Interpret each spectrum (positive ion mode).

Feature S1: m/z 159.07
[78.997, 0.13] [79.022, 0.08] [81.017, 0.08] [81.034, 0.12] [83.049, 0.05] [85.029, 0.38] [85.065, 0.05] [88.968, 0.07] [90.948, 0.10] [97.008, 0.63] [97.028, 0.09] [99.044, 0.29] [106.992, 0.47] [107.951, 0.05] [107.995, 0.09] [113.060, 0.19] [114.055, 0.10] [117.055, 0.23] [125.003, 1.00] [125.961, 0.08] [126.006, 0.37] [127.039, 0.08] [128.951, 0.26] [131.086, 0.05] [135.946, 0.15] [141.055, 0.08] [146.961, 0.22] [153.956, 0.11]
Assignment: No confident match or formula. RT = 50 s

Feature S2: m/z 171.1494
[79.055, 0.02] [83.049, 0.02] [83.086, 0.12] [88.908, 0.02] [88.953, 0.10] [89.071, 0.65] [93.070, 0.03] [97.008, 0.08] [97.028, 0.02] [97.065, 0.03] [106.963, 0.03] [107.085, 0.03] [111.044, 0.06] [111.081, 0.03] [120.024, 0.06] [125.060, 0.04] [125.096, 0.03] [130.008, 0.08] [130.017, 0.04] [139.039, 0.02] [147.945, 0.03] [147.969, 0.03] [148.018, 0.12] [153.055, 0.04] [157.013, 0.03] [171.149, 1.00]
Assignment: Low-mass fragments fit 89.071 C3H9N2O+, 83.086 C6H11+. RT = 31 s

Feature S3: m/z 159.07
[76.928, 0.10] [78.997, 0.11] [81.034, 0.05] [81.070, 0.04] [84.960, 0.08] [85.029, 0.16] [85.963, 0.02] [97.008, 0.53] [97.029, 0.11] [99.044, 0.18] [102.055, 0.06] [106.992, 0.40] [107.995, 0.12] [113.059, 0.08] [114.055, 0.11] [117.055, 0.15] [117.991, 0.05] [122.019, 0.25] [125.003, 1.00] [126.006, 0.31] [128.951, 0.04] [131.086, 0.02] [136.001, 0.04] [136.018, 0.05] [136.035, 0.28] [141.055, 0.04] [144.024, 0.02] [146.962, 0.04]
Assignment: Likely inorganic or metal-containing ion. A better scan would help confirm this. Confidence 0.78. RT = 44 s

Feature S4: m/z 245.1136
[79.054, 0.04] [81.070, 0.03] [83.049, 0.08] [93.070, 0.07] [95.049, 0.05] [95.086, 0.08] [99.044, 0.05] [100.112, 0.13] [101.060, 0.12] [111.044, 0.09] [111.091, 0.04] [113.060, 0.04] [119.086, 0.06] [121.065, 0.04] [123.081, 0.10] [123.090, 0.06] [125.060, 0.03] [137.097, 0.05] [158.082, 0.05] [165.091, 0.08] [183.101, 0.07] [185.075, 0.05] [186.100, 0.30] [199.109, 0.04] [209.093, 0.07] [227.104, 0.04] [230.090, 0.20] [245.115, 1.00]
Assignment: Low-mass fragments fit 158.082 C7H12NO3+, 137.097 C9H13O+, 125.060 C7H9O2+, 123.081 C8H11O+, 121.065 C8H9O+, 119.086 C9H11+, 113.060 C6H9O2+, 111.091 C6H11N2+, 111.044 C6H7O2+, 101.060 C5H9O2+, 100.112 C6H14N+, 99.044 C5H7O2+, 95.086 C7H11+, 95.049 C6H7O+, 93.070 C7H9+, 83.049 C5H7O+, 81.070 C6H9+, 79.054 C6H7+. RT = 39 s

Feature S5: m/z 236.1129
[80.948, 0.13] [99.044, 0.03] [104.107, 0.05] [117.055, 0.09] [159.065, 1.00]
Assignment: Low-mass fragments fit 159.065 C7H11O4+, 117.055 C5H9O3+, 104.107 C5H14NO+. RT = 36 s

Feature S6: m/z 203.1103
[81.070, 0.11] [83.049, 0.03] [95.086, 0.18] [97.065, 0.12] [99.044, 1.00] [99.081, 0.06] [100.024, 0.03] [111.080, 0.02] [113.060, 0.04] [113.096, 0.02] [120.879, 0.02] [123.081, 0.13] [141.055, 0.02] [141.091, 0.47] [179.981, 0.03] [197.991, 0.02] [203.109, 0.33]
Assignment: Low-mass fragments fit 141.091 C8H13O2+, 99.081 C6H11O+, 99.044 C5H7O2+, 97.065 C6H9O+, 95.086 C7H11+, 81.070 C6H9+. RT = 41 s

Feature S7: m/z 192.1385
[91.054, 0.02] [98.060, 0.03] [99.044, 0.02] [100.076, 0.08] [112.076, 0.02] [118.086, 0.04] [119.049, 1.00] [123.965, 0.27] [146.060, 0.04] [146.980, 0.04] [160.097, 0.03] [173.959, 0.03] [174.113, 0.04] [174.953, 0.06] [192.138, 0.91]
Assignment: Low-mass fragments fit 100.076 C5H10NO+. RT = 49 s

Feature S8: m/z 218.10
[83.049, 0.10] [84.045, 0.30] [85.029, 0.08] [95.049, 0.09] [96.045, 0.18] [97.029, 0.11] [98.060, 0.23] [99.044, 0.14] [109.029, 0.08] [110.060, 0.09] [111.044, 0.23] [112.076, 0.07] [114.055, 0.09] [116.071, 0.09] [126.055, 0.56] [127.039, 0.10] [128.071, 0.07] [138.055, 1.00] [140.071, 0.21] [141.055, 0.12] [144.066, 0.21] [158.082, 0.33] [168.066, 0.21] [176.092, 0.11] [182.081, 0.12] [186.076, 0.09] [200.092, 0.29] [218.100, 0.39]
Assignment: Low-mass fragments fit 144.066 C6H10NO3+. RT = 52 s

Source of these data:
Source given for the study: environmental samples
Mass spectrometer: Q Exactive
Preparation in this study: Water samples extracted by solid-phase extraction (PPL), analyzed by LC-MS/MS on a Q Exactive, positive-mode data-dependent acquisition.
Extract: solid-phase extraction (PPL)
Setting: coral reef, Moorea
Material: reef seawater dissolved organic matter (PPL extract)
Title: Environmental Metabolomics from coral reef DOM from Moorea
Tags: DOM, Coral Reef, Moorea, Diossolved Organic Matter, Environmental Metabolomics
